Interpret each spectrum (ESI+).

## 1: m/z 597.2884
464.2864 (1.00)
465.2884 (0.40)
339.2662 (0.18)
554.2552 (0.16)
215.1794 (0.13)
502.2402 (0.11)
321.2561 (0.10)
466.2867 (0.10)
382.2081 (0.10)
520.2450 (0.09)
Tentatively Taurochenodeoxycholic acid 3-sulfate, CC(CCC(=O)NCCS(=O)(=O)O)C1CCC2C3C(O)CC4CC(OS(=O)(=O)O)CCC4(C)C3CCC12C or a related isomer (C26H45NO9S2, [M+NH4]+). (p = 0.56). Observed at 245 s.
Candidates for C26H45NO9S2 [M+NH4]+, with the chance of each: Taurochenodeoxycholic acid 3-sulfate, CC(CCC(=O)NCCS(=O)(=O)O)C1CCC2C3C(O)CC4CC(OS(=O)(=O)O)CCC4(C)C3CCC12C 50%; not listed 50%
Peak assignments: 215.1794 C16H23+; 321.2561 C16H37N2O2S+; 502.2402 C25H42O6S2+•

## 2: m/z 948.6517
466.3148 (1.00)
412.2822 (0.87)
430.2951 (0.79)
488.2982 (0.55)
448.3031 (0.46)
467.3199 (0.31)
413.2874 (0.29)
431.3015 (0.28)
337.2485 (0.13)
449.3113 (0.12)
[2M+NH4]+ of C26H43NO6, probably glycocholic acid, CC(CCC(=O)NCC(=O)O)C1CCC2C3C(O)CC4CC(O)CCC4(C)C3CC(O)C12C. Class: Steroids and steroid derivatives. This ion alone may not settle the call. (p = 0.83). Observed at 270 s.
Peak assignments: 337.2485 C19H33N2O3+; 412.2822 C23H40O6+•; 430.2951 C26H40NO4+; 431.3015 C23H43O7+; 449.3113 C23H45O8+; 466.3148 C26H44NO6+

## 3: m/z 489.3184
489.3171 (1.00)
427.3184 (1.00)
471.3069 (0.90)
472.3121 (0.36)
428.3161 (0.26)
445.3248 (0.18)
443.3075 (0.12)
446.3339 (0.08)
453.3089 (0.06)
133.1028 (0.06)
Tentative composition C27H46NaO6+. This ion alone may not settle the call. (p = 0.70). Observed at 309 s.
Peak assignments: 427.3184 C26H44NaO3+ (CH2O3 lost); 471.3069 C27H44NaO5+ (H2O lost); 489.3171 precursor

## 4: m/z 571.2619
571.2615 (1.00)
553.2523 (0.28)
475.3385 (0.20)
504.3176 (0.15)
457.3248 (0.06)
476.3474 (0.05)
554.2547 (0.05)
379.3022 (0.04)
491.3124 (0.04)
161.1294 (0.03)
Tentative composition C28H40N2NaO9+. Observed at 285 s.

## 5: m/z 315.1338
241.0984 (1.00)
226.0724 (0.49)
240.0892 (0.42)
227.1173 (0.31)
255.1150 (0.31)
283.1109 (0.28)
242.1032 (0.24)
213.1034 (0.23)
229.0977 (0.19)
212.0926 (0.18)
Tentative composition C17H19N2O4+. This spectrum alone may not be enough to confirm it. Observed at 248 s.

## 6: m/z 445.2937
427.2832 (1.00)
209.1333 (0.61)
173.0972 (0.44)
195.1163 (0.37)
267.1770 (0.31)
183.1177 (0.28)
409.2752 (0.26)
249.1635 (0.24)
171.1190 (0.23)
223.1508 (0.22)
Tentative composition C27H41O5+. Observed at 306 s.

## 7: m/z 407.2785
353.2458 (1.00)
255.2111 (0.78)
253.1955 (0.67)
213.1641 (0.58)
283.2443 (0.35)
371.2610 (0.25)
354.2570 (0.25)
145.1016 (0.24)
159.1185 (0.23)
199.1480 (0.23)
The ion is C24H39O5+. Observed at 267 s.

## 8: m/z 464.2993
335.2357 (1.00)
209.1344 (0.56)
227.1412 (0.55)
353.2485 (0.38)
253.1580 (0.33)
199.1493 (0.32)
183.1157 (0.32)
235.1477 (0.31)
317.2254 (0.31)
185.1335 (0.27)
The ion is C26H42NO6+. A better scan would help confirm this. Observed at 254 s.

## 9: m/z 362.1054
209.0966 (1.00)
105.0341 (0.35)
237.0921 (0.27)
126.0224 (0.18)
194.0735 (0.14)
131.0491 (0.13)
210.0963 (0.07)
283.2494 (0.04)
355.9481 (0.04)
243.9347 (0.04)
[M+H]+ of C18H19NO5S, probably 2-[2-(3-benzoylphenyl)propanoylamino]ethanesulfonic acid, CC(C(=O)NCCS(=O)(=O)O)c1cccc(C(=O)c2ccccc2)c1. Class: Benzene and substituted derivatives. (p = 0.82). Observed at 226 s.
Candidates for C18H19NO5S [M+H]+, with the chance of each: 2-[2-(3-benzoylphenyl)propanoylamino]ethanesulfonic acid, CC(C(=O)NCCS(=O)(=O)O)c1cccc(C(=O)c2ccccc2)c1 82%; not listed 18%
Peak assignments: 105.0341 C7H5O+ benzoyl; 126.0224 C2H8NO3S+; 131.0491 C9H7O+; 194.0735 C14H10O+•; 209.0966 C15H13O+ from *C(C)c1cccc(C(=O)c2ccccc2)c1

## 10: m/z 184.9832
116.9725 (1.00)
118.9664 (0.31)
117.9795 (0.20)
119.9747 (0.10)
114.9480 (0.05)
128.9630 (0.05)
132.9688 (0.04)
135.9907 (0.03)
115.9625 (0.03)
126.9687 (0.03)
Likely inorganic or metal-containing ion. (p = 0.80). Observed at 682 s.

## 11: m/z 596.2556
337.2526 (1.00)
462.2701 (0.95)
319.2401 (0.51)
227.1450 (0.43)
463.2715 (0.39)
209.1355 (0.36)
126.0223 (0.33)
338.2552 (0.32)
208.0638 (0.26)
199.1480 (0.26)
Tentatively 3-Sulfocholyltaurine, CC(CCC(=O)NCCS(=O)(=O)O)C1CCC2C3C(O)CC4CC(OS(=O)(=O)O)CCC4(C)C3CC(O)C12C or a related isomer (C26H45NO10S2, [M+H]+). Class: Steroids and steroid derivatives. (p = 0.52). Observed at 229 s.
Candidates for C26H45NO10S2 [M+H]+, with the chance of each: 3-Sulfocholyltaurine, CC(CCC(=O)NCCS(=O)(=O)O)C1CCC2C3C(O)CC4CC(OS(=O)(=O)O)CCC4(C)C3CC(O)C12C 40%; CC(CCC(=O)NCCS(=O)(=O)O)C1CCC2C3C(OS(=O)(=O)O)CC4CC(O)CCC4(C)C3CC(O)C12C 13%; CC(CCC(=O)NCCS(=O)(=O)O)C1CCC2C3C(OS(=O)(=O)O)C(O)C4CC(O)CCC4(C)C3CCC12C 6%; not listed 41%
Peak assignments: 126.0223 C2H8NO3S+; 199.1480 C15H19+; 208.0638 C7H14NO4S+; 209.1355 C13H21S+; 337.2526 C24H33O+

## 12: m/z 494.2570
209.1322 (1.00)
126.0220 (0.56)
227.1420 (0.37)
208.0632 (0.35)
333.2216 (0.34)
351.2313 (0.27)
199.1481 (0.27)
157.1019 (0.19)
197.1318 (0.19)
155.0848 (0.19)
Tentative composition C26H40NO6S+. (p = 0.71). Observed at 250 s.
Peak assignments: 126.0220 C2H8NO3S+; 155.0848 C12H11+; 157.1019 C12H13+; 197.1318 C15H17+; 199.1481 C15H19+; 208.0632 C7H14NO4S+; 209.1322 C16H17+; 227.1420 C16H19O+; 333.2216 C24H29O+ (C2H11NO5S lost); 351.2313 C24H31O2+ (C2H9NO4S lost)

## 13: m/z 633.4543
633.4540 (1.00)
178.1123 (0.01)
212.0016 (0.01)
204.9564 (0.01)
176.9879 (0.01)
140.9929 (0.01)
Tentative composition C32H66NaO10+. This ion alone may not settle the call. Observed at 425 s.

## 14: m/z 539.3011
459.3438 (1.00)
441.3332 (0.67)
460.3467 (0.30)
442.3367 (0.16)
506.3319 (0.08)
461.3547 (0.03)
Likely formula C27H48O7S ([M+Na]+, ion C27H48NaO7S+). Class: Steroids and steroid derivatives. (p = 0.86). Observed at 315 s.
Peak assignments: 441.3332 C27H46NaO3+ (H2O4S lost); 459.3438 C27H48NaO4+ (SO3 lost)

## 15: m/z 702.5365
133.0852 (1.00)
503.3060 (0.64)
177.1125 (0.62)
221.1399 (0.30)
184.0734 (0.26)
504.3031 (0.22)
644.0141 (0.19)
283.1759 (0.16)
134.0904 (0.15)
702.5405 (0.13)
Tentative composition C35H76NO12+. (p = 0.54). Observed at 404 s.
Candidates for C35H72O12 [M+NH4]+, with the chance of each: CCCCCCCCCCCCCOCCOCCOCCOCCOCCOCCOCCOCCOCCOCCOCCO 23%; CCCCCCCCCCCC(C)OCCOCCOCCOCCOCCOCCOCCOCCOCCOCCOCCO (in silico) 3%; not listed 74%
Peak assignments: 133.0852 C6H13O3+; 177.1125 C8H17O4+; 184.0734 C9H12O4+•; 283.1759 C12H27O7+; 503.3060 C22H47O12+ (C13H29N lost); 702.5405 precursor

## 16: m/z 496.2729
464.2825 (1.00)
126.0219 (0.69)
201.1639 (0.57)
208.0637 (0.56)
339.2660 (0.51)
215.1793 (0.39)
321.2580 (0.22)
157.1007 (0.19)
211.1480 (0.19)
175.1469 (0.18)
The ion is C26H42NO6S+. Class: Steroids and steroid derivatives. (p = 0.95). Observed at 272 s.
Candidates for C26H41NO6S [M+H]+, with the chance of each: CC(=CCC(=O)NCCS(=O)(=O)O)C1CCC2C3C(O)CC4CC(=O)CCC4(C)C3CCC12C 11%; CC(CCC(=O)NCCS(=O)(=O)O)C1CCC2C3CCC4CC(=O)CCC4(C)C3=CC(O)C12C (in silico) 3%; not listed 86%
Peak assignments: 126.0219 C2H8NO3S+; 157.1007 C12H13+; 201.1639 C15H21+; 208.0637 C7H14NO4S+; 211.1480 C16H19+; 215.1793 C16H23+; 321.2580 C24H33+ (C2H9NO6S lost)

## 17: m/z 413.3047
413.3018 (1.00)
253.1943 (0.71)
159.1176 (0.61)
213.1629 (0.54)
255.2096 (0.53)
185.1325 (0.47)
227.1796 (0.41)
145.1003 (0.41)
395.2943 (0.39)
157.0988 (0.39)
Losses from the precursor: H2O to 395.2943. No formula scored well. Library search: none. Observed at 300 s.

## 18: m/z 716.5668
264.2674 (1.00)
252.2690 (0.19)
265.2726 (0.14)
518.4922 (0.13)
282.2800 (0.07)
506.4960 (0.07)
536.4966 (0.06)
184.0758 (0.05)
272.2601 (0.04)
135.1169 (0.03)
The ion is C40H78NO9+. Observed at 502 s.

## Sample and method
Source given for the study: Chordata
MS platform: maXis
Method: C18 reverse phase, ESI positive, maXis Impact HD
Material: feces (bile acid extract)
Animal group: birds
Extract: methanol (100%)
Health: no disease reported
Study: TEST Bile Acids
Repository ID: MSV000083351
